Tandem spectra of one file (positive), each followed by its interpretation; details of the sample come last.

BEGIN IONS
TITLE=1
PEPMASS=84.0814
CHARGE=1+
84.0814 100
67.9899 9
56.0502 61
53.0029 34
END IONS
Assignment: Tentative composition C5H10N+. Confidence 0.81. Observed at 4.2 min.
Chance of each structure for C5H9N [M+H]+: Pentanenitrile, CCCCC#N 14%; 2-Methylbutyronitrile, CCC(C)C#N 4%; 1-methyl-1-azaspiro[2.2]pentane, CN1CC12CC2 3%; other 79%
Peaks: m/z 56.0502 C3H6N+; m/z 84.0814 C5H10N+ (precursor)

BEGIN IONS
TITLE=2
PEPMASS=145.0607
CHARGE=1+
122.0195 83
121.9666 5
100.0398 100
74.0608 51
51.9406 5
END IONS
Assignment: Likely formula C5H8N2O3 ([M+H]+, ion C5H9N2O3+). Confidence 0.76. Observed at 4.1 min.
Peaks: m/z 74.0608 C3H8NO+; m/z 100.0398 C4H6NO2+

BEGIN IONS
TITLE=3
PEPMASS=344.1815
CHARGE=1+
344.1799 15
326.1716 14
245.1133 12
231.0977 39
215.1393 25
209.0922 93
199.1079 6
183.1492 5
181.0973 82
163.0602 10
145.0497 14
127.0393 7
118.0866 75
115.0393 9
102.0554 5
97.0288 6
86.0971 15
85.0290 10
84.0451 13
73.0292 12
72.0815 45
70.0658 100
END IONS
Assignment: [M+H]+ of C15H25N3O6; a weak lead is Glu-Pro-Val, CC(C)C(NC(=O)C1CCCN1C(=O)C(N)CCC(=O)O)C(=O)O or something close to it. Confidence 0.50. Observed at 4.2 min.
Chance of each structure for C15H25N3O6 [M+H]+: Glu-Pro-Val, CC(C)C(NC(=O)C1CCCN1C(=O)C(N)CCC(=O)O)C(=O)O 12%; other 88%
Peaks: m/z 70.0658 C4H8N+; m/z 72.0815 C4H10N+; m/z 73.0292 C3H5O2+; m/z 84.0451 C4H6NO+; m/z 85.0290 C4H5O2+; m/z 86.0971 C5H12N+; m/z 97.0288 C5H5O2+; m/z 102.0554 C4H8NO2+; m/z 115.0393 C5H7O3+; m/z 118.0866 C5H12NO2+; m/z 127.0393 C6H7O3+; m/z 145.0497 C6H9O4+; m/z 163.0602 C6H11O5+; m/z 181.0973 C9H13N2O2+; m/z 183.1492 C10H19N2O+; m/z 199.1079 C9H15N2O3+; m/z 209.0922 C10H13N2O3+; m/z 215.1393 C10H19N2O3+; m/z 231.0977 C9H15N2O5+; m/z 245.1133 C10H17N2O5+; m/z 326.1716 C15H24N3O5+; m/z 344.1799 C15H26N3O6+ (precursor)

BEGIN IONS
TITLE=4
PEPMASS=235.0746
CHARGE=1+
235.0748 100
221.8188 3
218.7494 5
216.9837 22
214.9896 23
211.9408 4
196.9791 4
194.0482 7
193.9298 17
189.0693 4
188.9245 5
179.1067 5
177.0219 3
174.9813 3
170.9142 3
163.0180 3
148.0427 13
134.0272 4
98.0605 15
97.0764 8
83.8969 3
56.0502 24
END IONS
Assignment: Mass differences fit CH2O2 to 189.0693. Fragments with one fitting formula: 98.0605 C5H8NO+, 97.0764 C5H9N2+, 56.0502 C3H6N+. No confident formula. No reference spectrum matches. Observed at 4.1 min.

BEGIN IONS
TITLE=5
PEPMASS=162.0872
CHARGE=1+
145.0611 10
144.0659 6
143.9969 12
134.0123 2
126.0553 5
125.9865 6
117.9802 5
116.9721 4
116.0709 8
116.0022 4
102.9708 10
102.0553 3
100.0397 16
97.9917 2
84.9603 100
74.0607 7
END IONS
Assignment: Tentative composition C5H12N3O3+. Some main peaks are unassigned, so the spectrum may be mixed. Observed at 4.1 min.

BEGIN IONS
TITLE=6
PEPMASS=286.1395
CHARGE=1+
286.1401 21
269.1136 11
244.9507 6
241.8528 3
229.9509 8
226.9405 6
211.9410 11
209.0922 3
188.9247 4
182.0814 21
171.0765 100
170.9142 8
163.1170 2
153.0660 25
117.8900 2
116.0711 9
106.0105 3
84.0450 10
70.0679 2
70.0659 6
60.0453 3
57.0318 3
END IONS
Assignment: Likely formula C12H19N3O5 ([M+H]+, ion C12H20N3O5+). Class: Carboxylic acids and derivatives. Confidence 0.85. Observed at 4.1 min.
Peaks: m/z 70.0659 C4H8N+; m/z 84.0450 C4H6NO+; m/z 116.0711 C5H10NO2+; m/z 153.0660 C7H9N2O2+; m/z 171.0765 C7H11N2O3+; m/z 182.0814 C9H12NO3+; m/z 269.1136 C12H17N2O5+; m/z 286.1401 C12H20N3O5+ (precursor)

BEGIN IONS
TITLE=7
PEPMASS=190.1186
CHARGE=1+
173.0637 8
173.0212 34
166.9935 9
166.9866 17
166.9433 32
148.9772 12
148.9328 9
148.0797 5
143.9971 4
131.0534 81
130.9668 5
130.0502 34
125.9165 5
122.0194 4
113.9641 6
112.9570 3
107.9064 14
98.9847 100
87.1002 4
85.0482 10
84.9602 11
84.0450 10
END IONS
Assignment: Fragments with one fitting formula: 130.0502 C5H8NO3+, 84.0450 C4H6NO+. No confident formula. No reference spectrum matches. Observed at 4.1 min.

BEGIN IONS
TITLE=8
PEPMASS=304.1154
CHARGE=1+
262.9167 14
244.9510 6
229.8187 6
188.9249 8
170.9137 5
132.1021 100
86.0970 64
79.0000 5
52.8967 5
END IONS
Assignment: Tentative composition C14H19NNaO5+. Confidence 0.51. Observed at 4.1 min.
Peaks: m/z 86.0970 C5H12N+; m/z 132.1021 C6H14NO2+

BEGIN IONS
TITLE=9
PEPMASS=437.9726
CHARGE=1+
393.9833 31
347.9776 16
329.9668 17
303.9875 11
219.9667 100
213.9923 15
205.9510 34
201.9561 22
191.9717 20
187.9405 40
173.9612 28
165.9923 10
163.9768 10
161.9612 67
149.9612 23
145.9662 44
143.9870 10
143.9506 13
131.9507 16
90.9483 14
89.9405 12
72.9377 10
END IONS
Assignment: Reads as inorganic or metal-containing ion. Confidence 0.80. Observed at 4.2 min.

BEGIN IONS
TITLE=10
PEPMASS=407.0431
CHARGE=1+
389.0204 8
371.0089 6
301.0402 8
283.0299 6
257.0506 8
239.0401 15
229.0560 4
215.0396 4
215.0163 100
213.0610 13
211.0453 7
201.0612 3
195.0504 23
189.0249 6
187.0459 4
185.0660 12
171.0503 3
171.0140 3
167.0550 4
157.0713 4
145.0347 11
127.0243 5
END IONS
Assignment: Likely Citric acid, O=C(O)CC(O)(CC(=O)O)C(=O)O (C6H8O7, [2M+Na]+). Class: Carboxylic acids and derivatives. This ion alone may not settle the call. Confidence 0.83. Observed at 4.2 min.
Peaks: m/z 127.0243 C2H7O6+; m/z 185.0660 C5H13O7+; m/z 189.0249 C3H9O9+; m/z 195.0504 C6H11O7+; m/z 211.0453 C6H11O8+; m/z 213.0610 C6H13O8+; m/z 215.0163 C6H8NaO7+; m/z 229.0560 C6H13O9+; m/z 239.0401 C7H11O9+; m/z 257.0506 C7H13O10+; m/z 283.0299 C8H11O11+; m/z 301.0402 C8H13O12+

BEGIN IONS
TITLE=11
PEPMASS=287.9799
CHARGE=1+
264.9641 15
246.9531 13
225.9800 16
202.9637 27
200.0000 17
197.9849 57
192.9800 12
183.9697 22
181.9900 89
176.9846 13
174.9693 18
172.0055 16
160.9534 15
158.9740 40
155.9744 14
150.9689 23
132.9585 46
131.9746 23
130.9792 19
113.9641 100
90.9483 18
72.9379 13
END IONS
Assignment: Reads as inorganic or metal-containing ion. Confidence 0.80. Observed at 4.2 min.

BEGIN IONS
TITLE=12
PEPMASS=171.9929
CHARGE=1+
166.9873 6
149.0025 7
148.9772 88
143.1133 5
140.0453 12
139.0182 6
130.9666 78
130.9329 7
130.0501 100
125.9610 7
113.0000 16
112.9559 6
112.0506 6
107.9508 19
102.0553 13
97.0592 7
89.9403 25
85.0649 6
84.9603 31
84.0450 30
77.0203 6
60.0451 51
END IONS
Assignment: Reads as inorganic or metal-containing ion. This scan alone may not settle the call. Confidence 0.78. Observed at 4.1 min.

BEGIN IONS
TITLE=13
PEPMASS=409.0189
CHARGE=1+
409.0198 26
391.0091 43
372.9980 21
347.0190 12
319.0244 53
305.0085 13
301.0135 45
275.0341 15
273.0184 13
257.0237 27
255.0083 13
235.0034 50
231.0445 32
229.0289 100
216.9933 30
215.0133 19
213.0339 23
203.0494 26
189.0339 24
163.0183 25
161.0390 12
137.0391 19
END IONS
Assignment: Reads as metal adduct ion. Confidence 0.76. Observed at 4.2 min.

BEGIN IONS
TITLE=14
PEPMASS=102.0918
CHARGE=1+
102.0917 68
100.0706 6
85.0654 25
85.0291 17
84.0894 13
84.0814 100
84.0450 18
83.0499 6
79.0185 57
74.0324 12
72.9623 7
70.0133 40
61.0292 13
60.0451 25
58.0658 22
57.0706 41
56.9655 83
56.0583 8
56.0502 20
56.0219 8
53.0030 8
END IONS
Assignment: Tentative composition C5H12NO+. Observed at 4.2 min.

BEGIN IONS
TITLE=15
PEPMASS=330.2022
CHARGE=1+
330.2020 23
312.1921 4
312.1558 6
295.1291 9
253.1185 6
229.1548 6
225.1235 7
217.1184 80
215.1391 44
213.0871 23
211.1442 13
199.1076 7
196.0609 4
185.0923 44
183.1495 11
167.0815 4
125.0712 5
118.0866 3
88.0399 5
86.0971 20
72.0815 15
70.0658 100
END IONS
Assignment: [M+H]+ of C15H27N3O5; a weak lead is Ile-Pro-Thr, CCC(C)C(N)C(=O)N1CCCC1C(=O)NC(C(=O)O)C(C)O or something close to it. Confidence 0.50. Observed at 4.2 min.
Peaks: m/z 70.0658 C4H8N+; m/z 72.0815 C4H10N+; m/z 86.0971 C5H12N+; m/z 88.0399 C3H6NO2+; m/z 125.0712 C6H9N2O+; m/z 167.0815 C8H11N2O2+; m/z 183.1495 C10H19N2O+; m/z 185.0923 C8H13N2O3+; m/z 199.1076 C9H15N2O3+; m/z 211.1442 C11H19N2O2+; m/z 213.0871 C9H13N2O4+; m/z 215.1391 C10H19N2O3+; m/z 217.1184 C9H17N2O4+; m/z 225.1235 C11H17N2O3+; m/z 229.1548 C11H21N2O3+; m/z 253.1185 C12H17N2O4+; m/z 312.1921 C15H26N3O4+; m/z 330.2020 C15H28N3O5+ (precursor)

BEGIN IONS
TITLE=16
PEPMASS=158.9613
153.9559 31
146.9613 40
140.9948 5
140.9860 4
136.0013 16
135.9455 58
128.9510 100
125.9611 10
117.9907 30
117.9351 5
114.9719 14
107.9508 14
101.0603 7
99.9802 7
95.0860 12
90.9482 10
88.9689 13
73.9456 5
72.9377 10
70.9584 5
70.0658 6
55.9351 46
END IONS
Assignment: Reads as inorganic or metal-containing ion. Confidence 0.80. Observed at 4.1 min.

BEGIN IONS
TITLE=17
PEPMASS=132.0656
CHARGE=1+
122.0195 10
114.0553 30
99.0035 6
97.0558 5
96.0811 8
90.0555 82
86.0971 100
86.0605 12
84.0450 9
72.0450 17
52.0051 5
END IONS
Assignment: Likely formula C5H9NO3 ([M+H]+, ion C5H10NO3+). Class: Carboxylic acids and derivatives. Confidence 0.97. Observed at 4.2 min.
Chance of each structure for C5H9NO3 [M+H]+: N-Acetyl-beta-alanine, CC(=O)NCCC(=O)O 25%; N-acetylalanine, CC(=O)NC(C)C(=O)O 24%; N-acetyl-2-hydroxypropanamide, CC(=O)NC(=O)C(C)O 4%; other 47%
Peaks: m/z 72.0450 C3H6NO+; m/z 84.0450 C4H6NO+; m/z 86.0605 C4H8NO+; m/z 90.0555 C3H8NO2+; m/z 114.0553 C5H8NO2+

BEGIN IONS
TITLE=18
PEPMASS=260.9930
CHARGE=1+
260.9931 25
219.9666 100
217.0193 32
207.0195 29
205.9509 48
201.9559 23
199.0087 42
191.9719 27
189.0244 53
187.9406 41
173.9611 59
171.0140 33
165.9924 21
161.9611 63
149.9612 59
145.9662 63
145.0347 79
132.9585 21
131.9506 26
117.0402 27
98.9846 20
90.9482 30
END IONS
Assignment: Reads as iron adduct ion (FeC7H11NO6+). Confidence 0.85. Observed at 4.2 min.

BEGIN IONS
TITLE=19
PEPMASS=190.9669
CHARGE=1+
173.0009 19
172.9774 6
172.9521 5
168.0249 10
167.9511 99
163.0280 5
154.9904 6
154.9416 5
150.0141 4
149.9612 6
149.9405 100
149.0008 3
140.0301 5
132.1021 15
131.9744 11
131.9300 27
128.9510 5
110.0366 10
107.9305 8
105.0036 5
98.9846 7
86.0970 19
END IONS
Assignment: Reads as inorganic or metal-containing ion. Confidence 0.80. Observed at 4.1 min.

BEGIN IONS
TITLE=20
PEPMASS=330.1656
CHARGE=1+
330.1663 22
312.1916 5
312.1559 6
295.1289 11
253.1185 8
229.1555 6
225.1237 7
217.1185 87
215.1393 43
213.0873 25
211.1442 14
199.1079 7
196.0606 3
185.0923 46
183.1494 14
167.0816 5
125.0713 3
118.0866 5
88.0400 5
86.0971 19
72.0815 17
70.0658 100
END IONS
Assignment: [M+H]+ of C14H23N3O6; a weak lead is Asp-Pro-Val, CC(C)C(NC(=O)C1CCCN1C(=O)C(N)CC(=O)O)C(=O)O or something close to it. Confidence 0.51. Observed at 4.2 min.
Chance of each structure for C14H23N3O6 [M+H]+: Asp-Pro-Val, CC(C)C(NC(=O)C1CCCN1C(=O)C(N)CC(=O)O)C(=O)O 41%; other 59%
Peaks: m/z 70.0658 C4H8N+; m/z 72.0815 C4H10N+; m/z 86.0971 C5H12N+; m/z 88.0400 C3H6NO2+; m/z 118.0866 C5H12NO2+; m/z 167.0816 C8H11N2O2+; m/z 183.1494 C10H19N2O+; m/z 185.0923 C8H13N2O3+; m/z 199.1079 C9H15N2O3+; m/z 211.1442 C11H19N2O2+; m/z 213.0873 C9H13N2O4+; m/z 215.1393 C10H19N2O3+; m/z 217.1185 C9H17N2O4+; m/z 225.1237 C11H17N2O3+; m/z 229.1555 C11H21N2O3+; m/z 253.1185 C12H17N2O4+; m/z 295.1289 C14H19N2O5+; m/z 312.1559 C14H22N3O5+; m/z 330.1663 C14H24N3O6+ (precursor)

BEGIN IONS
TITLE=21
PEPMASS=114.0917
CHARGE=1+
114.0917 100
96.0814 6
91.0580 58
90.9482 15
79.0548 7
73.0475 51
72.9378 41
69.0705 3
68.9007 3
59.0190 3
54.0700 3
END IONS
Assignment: Composition C6H12NO+; not identified further. This scan alone may not settle the call. Some main peaks are unassigned, so the spectrum may be mixed. Observed at 4.1 min.

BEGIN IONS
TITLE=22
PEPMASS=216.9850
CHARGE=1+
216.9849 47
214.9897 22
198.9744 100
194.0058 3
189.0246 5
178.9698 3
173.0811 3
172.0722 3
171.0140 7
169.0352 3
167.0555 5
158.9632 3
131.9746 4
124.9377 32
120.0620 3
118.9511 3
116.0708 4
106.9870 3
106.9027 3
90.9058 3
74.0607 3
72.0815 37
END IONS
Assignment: Mass differences fit H2O to 198.9744. No confident formula. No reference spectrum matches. Observed at 4.1 min.

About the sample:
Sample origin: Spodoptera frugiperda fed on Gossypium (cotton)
Instrument: Q Exactive
Preparation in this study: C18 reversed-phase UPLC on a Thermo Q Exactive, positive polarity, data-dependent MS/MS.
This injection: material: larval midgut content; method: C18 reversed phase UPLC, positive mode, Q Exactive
Dataset: Massive Cotton pos gutcontent faeces
Accession: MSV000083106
